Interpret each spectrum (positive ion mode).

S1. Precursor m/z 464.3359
250.1436 100 C14H20NO3+
464.3369 67 precursor
191.1066 45 C12H15O2+
232.1332 28 C14H18NO2+
149.0962 25 C10H13O+
278.1385 22 C15H20NO4+ loss of C12H26O
190.1226 20 C12H16NO+
89.0598 17
251.1469 17
306.2051 15 C18H28NO3+ loss of C9H18O2
133.0861 11
352.2115 9 C19H30NO5+ loss of C8H16
163.1114 8 C11H15O+
239.1492 7
-> Tentative composition C27H46NO5+. (p = 0.81). Observed at 5.8 min.

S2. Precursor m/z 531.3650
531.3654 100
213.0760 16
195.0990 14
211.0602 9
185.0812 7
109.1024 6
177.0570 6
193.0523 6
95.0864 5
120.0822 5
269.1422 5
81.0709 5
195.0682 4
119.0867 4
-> By mass alone: 119.0867 C9H11+, 109.1024 C8H13+, 95.0864 C7H11+, 81.0709 C6H9+. Observed at 5.8 min.

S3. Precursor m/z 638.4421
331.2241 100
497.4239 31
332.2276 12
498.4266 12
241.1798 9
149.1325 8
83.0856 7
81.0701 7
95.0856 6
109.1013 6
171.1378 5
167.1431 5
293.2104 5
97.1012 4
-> The ion is C32H65NO9P+. A better scan would help confirm this. Observed at 5.6 min.

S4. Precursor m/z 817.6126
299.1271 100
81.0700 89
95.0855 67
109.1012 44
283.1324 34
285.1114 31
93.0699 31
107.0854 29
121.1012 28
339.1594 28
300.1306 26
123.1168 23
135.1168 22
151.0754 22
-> By mass alone: 135.1168 C10H15+, 123.1168 C9H15+, 121.1012 C9H13+, 109.1012 C8H13+, 107.0854 C8H11+, 95.0855 C7H11+, 93.0699 C7H9+, 81.0700 C6H9+. Observed at 6.1 min.

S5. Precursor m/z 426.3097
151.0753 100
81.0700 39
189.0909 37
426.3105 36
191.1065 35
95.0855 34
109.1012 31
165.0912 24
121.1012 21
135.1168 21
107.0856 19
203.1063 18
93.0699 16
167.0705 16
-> By mass alone: 135.1168 C10H15+, 121.1012 C9H13+, 109.1012 C8H13+, 107.0856 C8H11+, 95.0855 C7H11+, 93.0699 C7H9+, 81.0700 C6H9+. Observed at 5.7 min.

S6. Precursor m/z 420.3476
164.1071 100 C10H14NO+
300.2891 79 C18H38NO2+ loss of C8H8O
282.2787 73 C18H36NO+ loss of C8H10O2
420.3481 64 precursor
105.0699 33 C8H9+
209.1180 20 C12H17O3+
301.2934 16
95.0856 15 C7H11+
81.0700 13 C6H9+
207.0994 13
165.1109 12
270.2790 11 C17H36NO+ loss of C9H10O2
109.1015 10 C8H13+
283.2834 10
-> C26H46NO3+; most likely C26H45NO3 as [M+H]+. No structure assigned. (p = 0.73). Observed at 5.4 min.

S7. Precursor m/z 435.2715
435.2718 100 precursor
349.1984 7
403.2455 6 C22H36NaO5+ loss of CH4O
369.2616 6
325.2739 5 C20H37O3+ loss of C3H3NaO3
95.0864 5 C7H11+
416.3209 5
109.1023 5 C8H13+
140.0700 4
404.1692 4
155.0125 4
405.1709 4
81.0707 4 C6H9+
337.2792 3
-> Tentative composition C23H40NaO6+. (p = 0.52). Observed at 5.3 min.
Structure candidates for C23H40O6 [M+Na]+, most likely first: CCCCCCC(O)CC=CCCCCCCC(C(=O)OC)=C(O)C(=O)OCC: 0.15; something else: 0.85

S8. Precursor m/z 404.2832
363.2146 100
340.2848 90 C20H38NO3+ loss of CH4OS
166.0534 75 C5H12NO3S+
364.2178 25
341.2882 20
75.0266 17 C3H7S+
294.2780 15 C19H36NO+ loss of C2H6O3S
149.0268 13 C5H9O3S+
133.0664 10
294.1361 9
404.2886 7
284.2708 7
365.2291 7
167.0577 6
-> C21H42NO4S+; most likely C21H41NO4S as [M+H]+. No structure assigned. Class: Carboxylic acids and derivatives. (p = 0.90). Observed at 5.3 min.
Structure candidates for C21H41NO4S [M+H]+, most likely first: 2-(hexadecanoylamino)-4-methylsulfinylbutanoic acid, CCCCCCCCCCCCCCCC(=O)NC(CCS(C)=O)C(=O)O (in silico): 0.14; something else: 0.86

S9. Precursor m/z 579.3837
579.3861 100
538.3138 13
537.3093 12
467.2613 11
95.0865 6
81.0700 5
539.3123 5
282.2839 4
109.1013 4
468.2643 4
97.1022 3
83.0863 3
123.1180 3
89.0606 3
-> Tentative composition C31H56NaO8+. This ion alone may not settle the call. Observed at 5.9 min.

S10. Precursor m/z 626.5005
308.1484 100 C16H22NO5+
277.2159 20 C18H29O2+
244.1330 18 C15H18NO2+
279.2313 18 C18H31O2+
290.1378 16 C16H20NO4+
262.1435 15 C15H20NO3+
81.0700 15 C6H9+
234.1488 14 C14H20NO2+
95.0855 14 C7H11+
216.1383 12 C14H18NO+
295.2258 12 C18H31O3+
309.1527 11
280.1540 10 C15H22NO4+
109.1012 10 C8H13+
-> Tentative composition C36H68NO7+. (p = 0.52). Observed at 5.7 min.

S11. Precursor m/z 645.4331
645.4330 100 precursor
351.2141 15
335.2182 14 C18H32NaO4+
317.2137 7
296.2936 7
627.4387 5
333.2086 4 C20H29O4+
353.2359 3
629.4508 3
95.0863 3 C7H11+
81.0707 3 C6H9+
367.2139 3 C20H31O6+
195.1013 3 C11H15O3+
507.3343 1 C29H47O7+ loss of C7H15NaO
-> Tentative composition C36H62NaO8+. (p = 0.80). Observed at 5.6 min.

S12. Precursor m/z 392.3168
86.0965 100 C5H12N+
89.0598 99
195.1228 95
132.1019 82 C6H14NO2+
133.0860 48
149.0233 34 C8H5O3+
361.2740 31 C23H37O3+ loss of CH5N
85.1013 23 C6H13+
377.3260 20
177.1144 13
349.2954 12 C22H39NO2+•
95.0855 11 C7H11+
121.1012 10 C9H13+
81.0701 10 C6H9+
-> Probably FA 18:3 amide of leucine, C24H41NO3, as [M+H]+. (p = 0.73). Observed at 5.6 min.

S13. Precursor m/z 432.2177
169.0261 100 C9H6NaO2+
112.9998 55
432.2178 28 precursor
368.3156 5
166.0534 4 C5H12NO3S+
95.0856 3
170.0296 3
81.0700 3
119.0855 2
121.1012 2
-> Tentative composition C22H35NNaO4S+. This ion alone may not settle the call. (p = 0.68). Observed at 5.5 min.

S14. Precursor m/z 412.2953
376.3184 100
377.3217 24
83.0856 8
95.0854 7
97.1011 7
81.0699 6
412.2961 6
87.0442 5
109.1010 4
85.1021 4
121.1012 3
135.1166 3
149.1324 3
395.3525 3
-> Mass differences fit HCl to 376.3184. By mass alone: 97.1011 C7H13+, 95.0854 C7H11+, 83.0856 C6H11+, 81.0699 C6H9+. Observed at 5.6 min.

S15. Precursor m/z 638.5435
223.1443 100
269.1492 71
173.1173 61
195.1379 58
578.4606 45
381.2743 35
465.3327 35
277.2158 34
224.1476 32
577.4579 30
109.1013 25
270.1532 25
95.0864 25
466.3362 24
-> By mass alone: 109.1013 C8H13+, 95.0864 C7H11+. Observed at 6.1 min.

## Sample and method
Sample origin: Zea mays with Bacillus subtilis
Instrument: Q-Exactive
Preparation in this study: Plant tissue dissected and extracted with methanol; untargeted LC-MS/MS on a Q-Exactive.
Extract: methanol
Material: corn plant tissue
Treatment: Bacillus subtilis inoculation
Dataset: Corn-Bacillus Interaction V
Tags: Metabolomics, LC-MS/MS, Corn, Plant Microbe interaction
